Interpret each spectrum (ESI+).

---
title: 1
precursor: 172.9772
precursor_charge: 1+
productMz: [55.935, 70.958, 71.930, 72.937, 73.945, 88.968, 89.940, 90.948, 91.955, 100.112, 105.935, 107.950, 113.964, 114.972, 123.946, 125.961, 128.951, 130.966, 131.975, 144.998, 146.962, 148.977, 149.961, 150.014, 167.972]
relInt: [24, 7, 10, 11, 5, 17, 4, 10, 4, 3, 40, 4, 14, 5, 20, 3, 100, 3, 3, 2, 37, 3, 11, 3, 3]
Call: Likely inorganic or metal-containing ion. Estimated probability 0.80. RT = 42 s

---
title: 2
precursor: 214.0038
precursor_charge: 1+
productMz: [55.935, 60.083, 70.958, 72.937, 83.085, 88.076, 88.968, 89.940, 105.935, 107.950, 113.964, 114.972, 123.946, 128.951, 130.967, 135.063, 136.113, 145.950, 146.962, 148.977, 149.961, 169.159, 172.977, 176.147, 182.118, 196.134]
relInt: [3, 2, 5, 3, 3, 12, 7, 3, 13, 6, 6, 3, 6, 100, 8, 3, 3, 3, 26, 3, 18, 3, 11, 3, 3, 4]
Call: Likely inorganic or metal-containing ion. Estimated probability 0.80. RT = 43 s

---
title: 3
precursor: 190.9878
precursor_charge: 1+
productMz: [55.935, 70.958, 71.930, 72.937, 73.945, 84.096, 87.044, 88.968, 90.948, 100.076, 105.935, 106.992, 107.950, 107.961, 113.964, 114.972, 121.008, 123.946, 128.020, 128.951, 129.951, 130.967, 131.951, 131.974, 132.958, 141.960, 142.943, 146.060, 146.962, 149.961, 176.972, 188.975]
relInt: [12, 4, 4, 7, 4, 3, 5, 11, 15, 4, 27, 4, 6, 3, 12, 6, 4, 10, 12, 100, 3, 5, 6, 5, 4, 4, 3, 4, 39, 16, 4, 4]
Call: Likely inorganic or metal-containing ion. Estimated probability 0.80. RT = 45 s

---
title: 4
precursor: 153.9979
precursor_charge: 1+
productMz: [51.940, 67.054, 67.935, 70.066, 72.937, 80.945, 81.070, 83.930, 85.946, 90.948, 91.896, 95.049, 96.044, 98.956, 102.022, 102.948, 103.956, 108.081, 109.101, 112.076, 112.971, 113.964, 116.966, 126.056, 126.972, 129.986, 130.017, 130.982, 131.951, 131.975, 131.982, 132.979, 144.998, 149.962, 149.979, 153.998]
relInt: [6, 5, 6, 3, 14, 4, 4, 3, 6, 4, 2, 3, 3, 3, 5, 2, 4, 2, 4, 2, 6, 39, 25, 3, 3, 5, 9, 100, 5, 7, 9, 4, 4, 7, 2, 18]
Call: Likely inorganic or metal-containing ion. Estimated probability 0.80. RT = 49 s

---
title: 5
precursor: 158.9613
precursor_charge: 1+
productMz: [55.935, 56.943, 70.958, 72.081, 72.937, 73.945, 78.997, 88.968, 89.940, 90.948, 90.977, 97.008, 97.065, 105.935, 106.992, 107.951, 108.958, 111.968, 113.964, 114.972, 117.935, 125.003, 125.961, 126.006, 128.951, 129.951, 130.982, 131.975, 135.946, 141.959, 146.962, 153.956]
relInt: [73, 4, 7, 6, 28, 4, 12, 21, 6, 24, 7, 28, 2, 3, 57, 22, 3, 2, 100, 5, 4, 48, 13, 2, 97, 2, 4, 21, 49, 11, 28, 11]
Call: Likely inorganic or metal-containing ion. Estimated probability 0.80. RT = 49 s

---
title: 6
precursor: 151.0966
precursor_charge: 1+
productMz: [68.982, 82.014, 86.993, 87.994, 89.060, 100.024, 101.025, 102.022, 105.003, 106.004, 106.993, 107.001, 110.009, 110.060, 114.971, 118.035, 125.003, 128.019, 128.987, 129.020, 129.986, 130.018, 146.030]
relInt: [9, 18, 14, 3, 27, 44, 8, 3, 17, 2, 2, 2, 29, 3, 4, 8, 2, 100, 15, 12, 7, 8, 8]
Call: The ion is C6H15O4+. Much of the strong signal is not assigned to this ion. RT = 51 s

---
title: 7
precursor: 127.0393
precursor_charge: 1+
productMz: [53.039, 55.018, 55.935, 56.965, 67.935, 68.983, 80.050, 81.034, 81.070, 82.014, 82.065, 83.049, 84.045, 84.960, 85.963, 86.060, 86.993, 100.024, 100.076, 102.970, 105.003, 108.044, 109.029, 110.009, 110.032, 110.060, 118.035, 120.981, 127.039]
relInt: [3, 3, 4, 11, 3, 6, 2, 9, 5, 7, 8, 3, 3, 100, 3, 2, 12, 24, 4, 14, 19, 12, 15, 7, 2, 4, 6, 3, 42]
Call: The ion is C6H7O3+. A better scan would help confirm this. Much of the strong signal is not assigned to this ion. RT = 55 s

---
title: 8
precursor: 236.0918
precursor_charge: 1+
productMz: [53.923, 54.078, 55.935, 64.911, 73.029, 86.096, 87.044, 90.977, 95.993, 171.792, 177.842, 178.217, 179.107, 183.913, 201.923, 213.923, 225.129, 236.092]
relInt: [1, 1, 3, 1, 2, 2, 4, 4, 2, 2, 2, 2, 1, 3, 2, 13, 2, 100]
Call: Best ion formula, uncertain: C12H14NO4+. This ion alone may not settle the call. RT = 55 s

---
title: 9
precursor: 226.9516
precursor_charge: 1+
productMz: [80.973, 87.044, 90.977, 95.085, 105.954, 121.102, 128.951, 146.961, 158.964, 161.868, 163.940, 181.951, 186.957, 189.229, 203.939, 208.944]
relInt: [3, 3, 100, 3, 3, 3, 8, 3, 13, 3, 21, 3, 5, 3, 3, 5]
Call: Likely inorganic or metal-containing ion. Estimated probability 0.80. RT = 57 s

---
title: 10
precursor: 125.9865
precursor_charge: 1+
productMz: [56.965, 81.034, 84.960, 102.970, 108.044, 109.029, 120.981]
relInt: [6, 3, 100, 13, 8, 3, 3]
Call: Reads as calcium adduct ion (CaC3H4NO2+). Estimated probability 0.65. RT = 57 s

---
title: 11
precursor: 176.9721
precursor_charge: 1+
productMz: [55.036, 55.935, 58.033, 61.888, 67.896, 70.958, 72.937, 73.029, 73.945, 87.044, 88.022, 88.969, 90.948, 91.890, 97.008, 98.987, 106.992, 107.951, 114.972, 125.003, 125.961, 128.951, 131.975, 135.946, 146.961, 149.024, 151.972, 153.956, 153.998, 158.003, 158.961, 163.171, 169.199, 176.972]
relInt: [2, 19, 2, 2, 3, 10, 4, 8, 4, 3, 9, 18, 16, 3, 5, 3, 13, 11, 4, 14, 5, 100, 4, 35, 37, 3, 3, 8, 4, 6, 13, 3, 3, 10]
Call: Likely inorganic or metal-containing ion. Estimated probability 0.80. RT = 57 s

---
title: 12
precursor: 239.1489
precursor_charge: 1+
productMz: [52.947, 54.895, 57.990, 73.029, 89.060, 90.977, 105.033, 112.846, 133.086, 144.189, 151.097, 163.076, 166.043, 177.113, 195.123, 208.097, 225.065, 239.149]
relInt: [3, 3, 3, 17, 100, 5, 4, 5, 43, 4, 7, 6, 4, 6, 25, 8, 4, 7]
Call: Tentatively pentaethylene glycol, OCCOCCOCCOCCOCCO (C10H22O6, [M+H]+). Estimated probability 0.67. RT = 58 s.
Chance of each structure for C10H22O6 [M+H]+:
  pentaethylene glycol, OCCOCCOCCOCCOCCO: 67%
  something else: 33%

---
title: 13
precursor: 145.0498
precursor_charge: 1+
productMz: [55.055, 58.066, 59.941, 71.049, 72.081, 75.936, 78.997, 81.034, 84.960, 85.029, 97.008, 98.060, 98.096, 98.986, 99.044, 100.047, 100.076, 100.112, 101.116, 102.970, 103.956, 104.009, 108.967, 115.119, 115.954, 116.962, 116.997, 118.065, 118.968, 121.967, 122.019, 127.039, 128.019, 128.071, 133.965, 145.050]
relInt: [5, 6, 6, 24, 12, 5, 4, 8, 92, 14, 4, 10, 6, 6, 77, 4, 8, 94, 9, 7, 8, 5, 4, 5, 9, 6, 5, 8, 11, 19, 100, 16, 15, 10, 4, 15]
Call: The ion is C6H9O4+. Much of the strong signal is not assigned to this ion. RT = 59 s

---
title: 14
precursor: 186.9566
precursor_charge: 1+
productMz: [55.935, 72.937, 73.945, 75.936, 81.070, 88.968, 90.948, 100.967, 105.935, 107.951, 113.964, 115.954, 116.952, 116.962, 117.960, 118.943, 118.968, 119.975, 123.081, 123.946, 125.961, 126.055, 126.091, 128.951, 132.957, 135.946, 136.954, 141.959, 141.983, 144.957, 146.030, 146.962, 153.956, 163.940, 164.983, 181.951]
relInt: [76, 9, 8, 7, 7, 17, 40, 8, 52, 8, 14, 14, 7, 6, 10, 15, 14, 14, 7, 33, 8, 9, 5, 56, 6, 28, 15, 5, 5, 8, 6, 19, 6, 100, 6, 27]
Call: Likely inorganic or metal-containing ion. Estimated probability 0.80. RT = 60 s

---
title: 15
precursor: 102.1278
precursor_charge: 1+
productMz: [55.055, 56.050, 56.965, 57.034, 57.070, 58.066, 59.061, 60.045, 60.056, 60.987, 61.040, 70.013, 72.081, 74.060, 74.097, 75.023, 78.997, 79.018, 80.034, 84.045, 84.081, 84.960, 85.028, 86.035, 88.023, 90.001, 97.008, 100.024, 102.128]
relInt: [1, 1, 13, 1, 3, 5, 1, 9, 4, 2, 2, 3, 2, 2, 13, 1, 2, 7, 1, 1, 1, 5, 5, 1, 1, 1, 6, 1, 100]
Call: Best ion formula, uncertain: C6H16N+. RT = 61 s

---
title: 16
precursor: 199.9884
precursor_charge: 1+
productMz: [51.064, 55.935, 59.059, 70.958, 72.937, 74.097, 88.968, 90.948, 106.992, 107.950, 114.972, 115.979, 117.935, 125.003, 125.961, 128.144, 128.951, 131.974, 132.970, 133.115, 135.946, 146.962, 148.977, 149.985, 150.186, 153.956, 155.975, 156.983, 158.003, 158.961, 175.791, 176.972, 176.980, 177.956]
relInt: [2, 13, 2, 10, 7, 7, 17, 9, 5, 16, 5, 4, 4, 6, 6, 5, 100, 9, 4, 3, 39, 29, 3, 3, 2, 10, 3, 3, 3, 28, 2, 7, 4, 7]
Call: Likely inorganic or metal-containing ion. Estimated probability 0.80. RT = 61 s

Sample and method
Acquired on: Q Exactive
Study design: Runs include samples, blanks and pooled QC mixes run before, during and after the sequence.
Run type: pooled QC
Method: middle of sequence
Data set: Laboratory UC Berkeley Metabolomics
Tags: metabolomics, LC/MS
